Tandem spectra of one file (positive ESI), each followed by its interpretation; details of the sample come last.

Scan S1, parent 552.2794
x=86.097 y=6 = C5H12N+
x=116.073 y=10
x=120.082 y=10
x=136.078 y=17
x=155.083 y=8
x=183.151 y=6
x=217.135 y=6 = C13H17N2O+
x=229.155 y=7 = C11H21N2O3+
x=230.117 y=18 = C14H16NO2+
x=233.130 y=6
x=252.136 y=5 = C15H19NNaO+
x=296.139 y=10 = C17H18N3O2+
x=326.206 y=5
x=342.144 y=23
x=438.208 y=5
x=439.197 y=96
x=440.198 y=27
x=552.278 y=100 = C27H39N5NaO6+ (precursor)
Best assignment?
[M+Na]+ of C27H39N5O6; a weak lead is CCC(C)C(NC(=O)C1CCCN1C(=O)C(Cc1ccccc1)NC(=O)C1CCCN1C(=O)CN)C(=O)O or something close to it. (p = 0.51). RT 2.8 min.
Candidates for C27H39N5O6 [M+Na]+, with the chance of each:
CCC(C)C(NC(=O)C1CCCN1C(=O)C(Cc1ccccc1)NC(=O)C1CCCN1C(=O)CN)C(=O)O: 0.11
CC(C)CC(NC(=O)C1CCCN1C(=O)C(Cc1ccccc1)NC(=O)C1CCCN1C(=O)CN)C(=O)O: 0.05
something else: 0.84

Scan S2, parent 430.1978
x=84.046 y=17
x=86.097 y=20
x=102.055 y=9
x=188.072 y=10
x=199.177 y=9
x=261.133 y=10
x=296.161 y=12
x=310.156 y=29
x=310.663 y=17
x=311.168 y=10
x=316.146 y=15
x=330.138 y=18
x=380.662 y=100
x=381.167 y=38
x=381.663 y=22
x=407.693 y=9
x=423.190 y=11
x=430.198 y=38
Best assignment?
Low-mass fragments fit 102.055 C4H8NO2+, 86.097 C5H12N+. Commonly read as 86.097 (leucine or isoleucine immonium), though other structures fit. RT 2.9 min.

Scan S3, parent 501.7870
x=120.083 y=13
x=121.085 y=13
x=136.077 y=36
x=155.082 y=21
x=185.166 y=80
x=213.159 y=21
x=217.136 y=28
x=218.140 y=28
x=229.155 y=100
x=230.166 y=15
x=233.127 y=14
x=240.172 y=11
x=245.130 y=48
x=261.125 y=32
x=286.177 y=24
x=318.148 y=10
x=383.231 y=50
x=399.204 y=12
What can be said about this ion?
Low-mass fragments fit 121.085 C5H13O3+. RT 3.3 min.

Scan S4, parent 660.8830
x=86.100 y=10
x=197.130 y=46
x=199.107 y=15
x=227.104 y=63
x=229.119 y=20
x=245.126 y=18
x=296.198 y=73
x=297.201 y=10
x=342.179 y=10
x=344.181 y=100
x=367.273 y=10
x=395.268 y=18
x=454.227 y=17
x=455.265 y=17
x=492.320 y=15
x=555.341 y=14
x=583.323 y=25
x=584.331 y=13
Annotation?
No confident match or formula. RT 3.4 min.

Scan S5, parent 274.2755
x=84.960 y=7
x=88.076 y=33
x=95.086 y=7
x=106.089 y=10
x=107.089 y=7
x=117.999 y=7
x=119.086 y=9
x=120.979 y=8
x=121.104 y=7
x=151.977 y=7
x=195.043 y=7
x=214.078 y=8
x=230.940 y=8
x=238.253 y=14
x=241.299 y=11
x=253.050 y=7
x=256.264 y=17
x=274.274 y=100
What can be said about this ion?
Tentative composition C16H36NO2+. RT 4.3 min.

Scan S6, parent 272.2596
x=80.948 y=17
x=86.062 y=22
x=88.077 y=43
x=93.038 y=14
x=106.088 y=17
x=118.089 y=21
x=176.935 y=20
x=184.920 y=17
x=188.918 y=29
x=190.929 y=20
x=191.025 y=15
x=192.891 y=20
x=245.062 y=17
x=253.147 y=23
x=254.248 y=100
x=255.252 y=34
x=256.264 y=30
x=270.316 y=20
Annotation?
Tentative composition C16H34NO2+. Some main peaks are unassigned, so the spectrum may be mixed. RT 4.5 min.

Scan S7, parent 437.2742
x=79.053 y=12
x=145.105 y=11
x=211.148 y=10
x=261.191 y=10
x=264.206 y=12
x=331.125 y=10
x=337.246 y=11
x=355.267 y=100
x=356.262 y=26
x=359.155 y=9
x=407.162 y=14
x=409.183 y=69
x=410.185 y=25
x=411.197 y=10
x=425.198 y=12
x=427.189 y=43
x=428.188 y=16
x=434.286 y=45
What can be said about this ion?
Tentative composition C25H41O4S+. This scan alone may not settle the call. Some main peaks are unassigned, so the spectrum may be mixed. RT 4.9 min.

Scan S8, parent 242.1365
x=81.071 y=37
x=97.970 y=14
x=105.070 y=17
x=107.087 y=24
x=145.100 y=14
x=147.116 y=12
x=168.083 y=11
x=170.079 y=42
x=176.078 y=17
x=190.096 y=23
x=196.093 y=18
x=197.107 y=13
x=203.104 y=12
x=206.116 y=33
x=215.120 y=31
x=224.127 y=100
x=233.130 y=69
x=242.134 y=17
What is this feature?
Precursor loses 2 H2O to 206.116. RT 4.9 min.

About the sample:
Organism or sample type: Cutibacterium acnes
Mass spectrometer: maXis
Study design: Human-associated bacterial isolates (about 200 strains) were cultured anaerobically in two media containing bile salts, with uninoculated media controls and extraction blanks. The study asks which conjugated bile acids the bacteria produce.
Run details: strain: Propionibacterium acnes HL027PA1; medium: reinforced clostridial medium with bile salts; method: polar C18 reverse phase, positive ESI, maXis Q-ToF; time: 72 h anaerobic incubation; material: bacterial culture; extract: methanol
Title: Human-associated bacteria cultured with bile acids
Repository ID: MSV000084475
